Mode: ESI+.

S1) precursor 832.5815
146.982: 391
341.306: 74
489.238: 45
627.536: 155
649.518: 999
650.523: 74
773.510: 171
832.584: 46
Tentatively the lipid PC 38:4 (C46H84NO8P, [M+Na]+). Estimated probability 0.50. Eluted at 1239 s.
Assigned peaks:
  832.584 C46H84NNaO8P+ precursor
  773.510 C43H75NaO8P+ (C3H9N lost)
  627.536 C41H71O4+
  489.238 C25H39NaO6P+
  341.306 C21H41O3+
  146.982 C2H5NaO4P+

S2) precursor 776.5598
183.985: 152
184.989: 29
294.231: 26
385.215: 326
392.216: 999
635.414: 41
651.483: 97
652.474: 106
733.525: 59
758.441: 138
Ion formula C45H79NO7P+; adduct and structure open. This scan alone may not settle the call. Eluted at 1296 s.

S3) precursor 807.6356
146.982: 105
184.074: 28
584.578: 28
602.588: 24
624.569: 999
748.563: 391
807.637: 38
Tentatively the lipid SM 40:2;O2 (C45H89N2O6P, [M+Na]+). Estimated probability 0.51. Eluted at 1344 s.
Assigned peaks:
  807.637 C45H89N2NaO6P+ precursor
  748.563 C42H80NNaO6P+ (C3H9N lost)
  146.982 C2H5NaO4P+

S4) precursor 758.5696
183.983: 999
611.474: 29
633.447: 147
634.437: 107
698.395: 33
Best ion formula, uncertain: C42H81NO8P+. This scan alone may not settle the call. Much of the strong signal is not assigned to this ion. Eluted at 1205 s.

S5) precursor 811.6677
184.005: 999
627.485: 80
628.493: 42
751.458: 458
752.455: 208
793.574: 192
Best ion formula, uncertain: C47H92N2O6P+. This scan alone may not settle the call. Much of the strong signal is not assigned to this ion. Eluted at 1328 s.

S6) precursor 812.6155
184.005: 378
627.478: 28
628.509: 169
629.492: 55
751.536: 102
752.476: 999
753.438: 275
Best ion formula, uncertain: C46H87NO8P+. This scan alone may not settle the call. Much of the strong signal is not assigned to this ion. Eluted at 1321 s.

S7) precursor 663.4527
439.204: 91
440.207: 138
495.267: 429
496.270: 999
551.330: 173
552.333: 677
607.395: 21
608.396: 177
Ion formula C42H64O4P+; adduct and structure open. This scan alone may not settle the call. Eluted at 1258 s.

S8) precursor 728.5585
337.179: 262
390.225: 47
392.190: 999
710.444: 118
Best ion formula, uncertain: C41H79NO7P+. This scan alone may not settle the call. Eluted at 1330 s.

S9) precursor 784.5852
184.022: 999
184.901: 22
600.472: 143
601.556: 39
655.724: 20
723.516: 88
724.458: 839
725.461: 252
Best ion formula, uncertain: C44H83NO8P+. Eluted at 1216 s.

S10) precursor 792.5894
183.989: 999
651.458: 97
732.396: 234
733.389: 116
Best ion formula, uncertain: C46H83NO7P+. This scan alone may not settle the call. Eluted at 1167 s.

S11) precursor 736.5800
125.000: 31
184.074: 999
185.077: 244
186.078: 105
Tentatively the lipid PC O-32:0;O (C40H82NO8P, [M+H]+). Estimated probability 0.83. Eluted at 1217 s.
Assigned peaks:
  184.074 C5H15NO4P+

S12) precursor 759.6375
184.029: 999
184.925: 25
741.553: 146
Ion C43H88N2O6P+, likely [M+H]+ of C43H87N2O6P; structure open. Estimated probability 0.78. Eluted at 1346 s.
Assigned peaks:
  184.029 C8H9O3P+•

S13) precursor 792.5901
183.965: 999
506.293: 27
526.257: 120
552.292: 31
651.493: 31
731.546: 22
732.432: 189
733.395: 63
Best ion formula, uncertain: C46H83NO7P+. This scan alone may not settle the call. Estimated probability 0.86. Eluted at 1191 s.
Assigned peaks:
  183.965 C2H3NO7P+

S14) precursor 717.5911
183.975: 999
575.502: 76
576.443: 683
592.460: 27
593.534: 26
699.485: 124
Best ion formula, uncertain: C40H82N2O6P+. Eluted at 1158 s.

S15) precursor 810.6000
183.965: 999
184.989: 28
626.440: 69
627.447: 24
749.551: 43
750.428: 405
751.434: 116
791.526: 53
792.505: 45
Best ion formula, uncertain: C46H85NO8P+. This scan alone may not settle the call. Eluted at 1276 s.

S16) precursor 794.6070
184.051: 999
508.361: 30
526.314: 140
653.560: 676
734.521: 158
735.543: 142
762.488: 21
Best ion formula, uncertain: C46H85NO7P+. This scan alone may not settle the call. Eluted at 1294 s.

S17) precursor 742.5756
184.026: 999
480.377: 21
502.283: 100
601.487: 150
Best ion formula, uncertain: C42H81NO7P+. This scan alone may not settle the call. Much of the strong signal is not assigned to this ion. Eluted at 1201 s.

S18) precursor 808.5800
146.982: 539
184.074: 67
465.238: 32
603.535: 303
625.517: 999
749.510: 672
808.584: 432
Best ion formula, uncertain: C44H84NNaO8P+. Estimated probability 0.64. Eluted at 1249 s.
Assigned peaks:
  808.584 C44H84NNaO8P+ precursor
  749.510 C41H75NaO8P+ (C3H9N lost)
  146.982 C2H5NaO4P+

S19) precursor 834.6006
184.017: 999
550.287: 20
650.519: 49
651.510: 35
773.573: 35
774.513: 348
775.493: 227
Ion formula C48H85NO8P+; adduct and structure open. This scan alone may not settle the call. Eluted at 1202 s.

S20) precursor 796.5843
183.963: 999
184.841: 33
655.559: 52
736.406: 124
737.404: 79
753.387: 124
Best ion formula, uncertain: C45H83NO8P+. Eluted at 1189 s.
Assigned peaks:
  183.963 C2H3NO7P+

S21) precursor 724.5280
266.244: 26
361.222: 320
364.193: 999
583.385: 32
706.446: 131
Best ion formula, uncertain: C41H75NO7P+. This scan alone may not settle the call. Eluted at 1213 s.

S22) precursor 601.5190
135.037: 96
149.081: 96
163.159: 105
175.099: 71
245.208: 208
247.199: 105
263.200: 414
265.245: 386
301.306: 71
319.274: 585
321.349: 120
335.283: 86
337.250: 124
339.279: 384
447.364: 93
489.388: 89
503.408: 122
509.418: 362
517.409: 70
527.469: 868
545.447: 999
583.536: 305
Best ion formula, uncertain: C39H69O4+. This scan alone may not settle the call. Much of the strong signal is not assigned to this ion. Eluted at 1339 s.

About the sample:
Acquired on: LTQ Velos ETD
Method: LC-MS/MS lipidomics positive mode
Run type: pooled QC
Title: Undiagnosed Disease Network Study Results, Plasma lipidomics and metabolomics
